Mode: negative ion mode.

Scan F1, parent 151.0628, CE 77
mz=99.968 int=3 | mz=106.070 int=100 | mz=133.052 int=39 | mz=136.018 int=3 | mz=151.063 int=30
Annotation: Tentative composition C6H7N4O-. A better scan would help confirm this. Some main peaks are unassigned, so the spectrum may be mixed. RT = 11.4 min

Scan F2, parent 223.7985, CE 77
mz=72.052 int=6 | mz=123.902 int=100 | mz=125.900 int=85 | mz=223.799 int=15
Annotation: Likely inorganic or metal-containing ion. A better scan would help confirm this. RT = 11.4 min

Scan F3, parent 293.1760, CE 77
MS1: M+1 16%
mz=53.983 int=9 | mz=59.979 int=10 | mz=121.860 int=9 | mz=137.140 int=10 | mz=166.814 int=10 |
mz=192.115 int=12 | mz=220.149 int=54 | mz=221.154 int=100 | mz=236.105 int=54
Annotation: Ion formula C17H25O4-; adduct and structure open. A better scan would help confirm this. RT = 11.4 min.
Peak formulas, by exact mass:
m/z 236.105 C13H16O4-•
m/z 221.154 C14H21O2-
m/z 192.115 C12H16O2-•

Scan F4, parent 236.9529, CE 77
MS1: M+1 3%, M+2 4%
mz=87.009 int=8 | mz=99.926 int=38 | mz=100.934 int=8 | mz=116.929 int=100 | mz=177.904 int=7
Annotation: Likely iron adduct ion: FeC5H9O5S-. RT = 11.4 min

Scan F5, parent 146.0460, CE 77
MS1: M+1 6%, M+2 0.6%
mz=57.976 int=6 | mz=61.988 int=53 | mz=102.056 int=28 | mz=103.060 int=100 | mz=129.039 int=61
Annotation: Ion formula C5H8NO4-; adduct and structure open. Some main peaks are unassigned, so the spectrum may be mixed. RT = 11.4 min

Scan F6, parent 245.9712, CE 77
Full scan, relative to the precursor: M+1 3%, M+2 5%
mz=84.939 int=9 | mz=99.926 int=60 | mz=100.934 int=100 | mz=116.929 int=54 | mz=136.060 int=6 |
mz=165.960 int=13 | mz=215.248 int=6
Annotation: Likely inorganic or metal-containing ion. RT = 11.4 min

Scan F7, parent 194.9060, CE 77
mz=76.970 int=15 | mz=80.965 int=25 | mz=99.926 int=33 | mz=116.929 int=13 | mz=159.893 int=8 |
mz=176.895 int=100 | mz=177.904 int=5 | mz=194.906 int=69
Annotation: Likely inorganic or metal-containing ion. RT = 11.4 min

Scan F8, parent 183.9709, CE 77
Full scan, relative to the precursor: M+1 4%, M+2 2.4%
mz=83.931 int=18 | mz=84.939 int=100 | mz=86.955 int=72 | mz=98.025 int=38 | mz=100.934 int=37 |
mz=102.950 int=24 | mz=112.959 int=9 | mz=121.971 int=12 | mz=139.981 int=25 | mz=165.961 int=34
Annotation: Likely inorganic or metal-containing ion. RT = 11.4 min

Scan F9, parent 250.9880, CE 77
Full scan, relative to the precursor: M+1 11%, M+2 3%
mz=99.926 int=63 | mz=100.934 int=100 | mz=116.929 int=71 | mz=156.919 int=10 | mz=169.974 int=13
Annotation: Likely inorganic or metal-containing ion. RT = 11.4 min

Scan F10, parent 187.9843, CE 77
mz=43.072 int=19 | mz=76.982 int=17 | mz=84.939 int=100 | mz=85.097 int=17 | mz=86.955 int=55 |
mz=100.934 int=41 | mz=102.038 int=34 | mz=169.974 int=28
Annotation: Likely inorganic or metal-containing ion. RT = 11.4 min

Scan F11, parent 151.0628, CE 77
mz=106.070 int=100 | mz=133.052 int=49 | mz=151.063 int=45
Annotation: Tentative composition C6H7N4O-. A better scan would help confirm this. Some main peaks are unassigned, so the spectrum may be mixed. RT = 11.5 min

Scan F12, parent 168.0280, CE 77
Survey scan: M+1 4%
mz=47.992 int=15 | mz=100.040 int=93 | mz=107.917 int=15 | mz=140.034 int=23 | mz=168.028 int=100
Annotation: Likely salt cluster ion: C5H7NO4Na-. A better scan would help confirm this. RT = 11.5 min

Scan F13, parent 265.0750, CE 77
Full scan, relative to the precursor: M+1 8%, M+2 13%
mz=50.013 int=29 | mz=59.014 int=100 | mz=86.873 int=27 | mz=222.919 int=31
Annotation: Tentative composition C10H17O6S-. A better scan would help confirm this. RT = 11.5 min.
Peak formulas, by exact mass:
m/z 59.014 C2H3O2-

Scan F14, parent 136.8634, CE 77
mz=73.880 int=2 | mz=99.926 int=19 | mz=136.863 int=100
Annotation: Likely inorganic or metal-containing ion. A better scan would help confirm this. The spectrum may be mixed. RT = 11.5 min

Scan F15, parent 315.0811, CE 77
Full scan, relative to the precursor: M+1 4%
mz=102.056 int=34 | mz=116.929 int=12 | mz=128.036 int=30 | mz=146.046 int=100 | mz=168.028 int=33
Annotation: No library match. Formula: undetermined. RT = 11.5 min

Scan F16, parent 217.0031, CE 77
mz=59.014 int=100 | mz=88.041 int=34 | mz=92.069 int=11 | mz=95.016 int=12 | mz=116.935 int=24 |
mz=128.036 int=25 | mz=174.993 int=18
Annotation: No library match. Formula: undetermined. Losses from the precursor: C2H2O to 174.993. RT = 11.5 min

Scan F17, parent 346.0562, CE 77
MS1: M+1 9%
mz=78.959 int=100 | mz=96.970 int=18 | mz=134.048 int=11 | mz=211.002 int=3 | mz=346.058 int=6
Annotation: Likely adenosine 5'-monophosphate, Nc1ncnc2c1ncn2C1OC(COP(=O)(O)O)C(O)C1O (C10H14N5O7P, [M-H]-). RT = 11.5 min.
Peak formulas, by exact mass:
m/z 346.058 precursor
m/z 134.048 C5H4N5- deprotonated adenine
m/z 96.970 H2O4P- dihydrogen phosphate
m/z 78.959 O3P- metaphosphate
Chance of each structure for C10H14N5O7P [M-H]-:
adenosine 5'-monophosphate, Nc1ncnc2c1ncn2C1OC(COP(=O)(O)O)C(O)C1O 86%
none of these 14%

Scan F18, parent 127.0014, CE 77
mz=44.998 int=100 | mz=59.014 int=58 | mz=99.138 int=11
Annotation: Likely salt cluster ion: C3H4O4Na-. A better scan would help confirm this. RT = 11.5 min

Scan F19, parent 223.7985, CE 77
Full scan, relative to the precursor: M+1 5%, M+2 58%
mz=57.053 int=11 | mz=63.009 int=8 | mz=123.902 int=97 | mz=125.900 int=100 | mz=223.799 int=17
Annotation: Likely inorganic or metal-containing ion. A better scan would help confirm this. RT = 11.5 min

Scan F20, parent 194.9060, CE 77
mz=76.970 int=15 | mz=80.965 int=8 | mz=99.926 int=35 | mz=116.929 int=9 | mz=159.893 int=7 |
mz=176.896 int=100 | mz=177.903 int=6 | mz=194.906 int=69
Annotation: Likely inorganic or metal-containing ion. RT = 11.5 min

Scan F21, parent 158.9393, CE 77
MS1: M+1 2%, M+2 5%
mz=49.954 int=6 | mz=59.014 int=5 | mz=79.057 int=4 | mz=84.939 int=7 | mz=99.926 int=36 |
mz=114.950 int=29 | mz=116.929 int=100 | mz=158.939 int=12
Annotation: Likely inorganic or metal-containing ion. RT = 11.5 min

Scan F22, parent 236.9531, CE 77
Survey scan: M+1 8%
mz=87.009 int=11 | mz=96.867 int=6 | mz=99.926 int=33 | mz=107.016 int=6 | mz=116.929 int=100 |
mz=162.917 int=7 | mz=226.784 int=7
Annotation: Likely inorganic or metal-containing ion. A better scan would help confirm this. RT = 11.5 min

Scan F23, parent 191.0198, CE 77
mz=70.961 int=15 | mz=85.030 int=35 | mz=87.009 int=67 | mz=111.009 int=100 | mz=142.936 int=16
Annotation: Likely Citric acid, O=C(O)CC(O)(CC(=O)O)C(=O)O or a close isomer (C6H8O7, [M-H]-). RT = 11.5 min.
Peak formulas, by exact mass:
m/z 111.009 C5H3O3-
m/z 87.009 C3H3O3-
m/z 85.030 C4H5O2-
Chance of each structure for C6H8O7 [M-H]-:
Citric acid, O=C(O)CC(O)(CC(=O)O)C(=O)O 48%
2-(dioxiran-3-ylmethyl)-2-hydroxybutanedioic acid, O=C(O)CC(O)(CC1OO1)C(=O)O 11%
none of these 41%

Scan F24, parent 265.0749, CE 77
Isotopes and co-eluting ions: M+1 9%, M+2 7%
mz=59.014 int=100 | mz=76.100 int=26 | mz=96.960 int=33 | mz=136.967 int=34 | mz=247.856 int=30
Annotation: Tentative composition C10H17O6S-. A better scan would help confirm this. RT = 11.5 min.
Peak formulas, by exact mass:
m/z 96.960 HO4S-
m/z 59.014 C2H3O2-

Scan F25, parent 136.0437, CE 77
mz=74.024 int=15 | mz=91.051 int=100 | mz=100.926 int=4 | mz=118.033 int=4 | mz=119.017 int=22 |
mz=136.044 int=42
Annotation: Tentative composition C4H10NO2S-. RT = 11.5 min

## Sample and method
Mass spectrometer: Thermo Orbitrap Exploris 240
Preparation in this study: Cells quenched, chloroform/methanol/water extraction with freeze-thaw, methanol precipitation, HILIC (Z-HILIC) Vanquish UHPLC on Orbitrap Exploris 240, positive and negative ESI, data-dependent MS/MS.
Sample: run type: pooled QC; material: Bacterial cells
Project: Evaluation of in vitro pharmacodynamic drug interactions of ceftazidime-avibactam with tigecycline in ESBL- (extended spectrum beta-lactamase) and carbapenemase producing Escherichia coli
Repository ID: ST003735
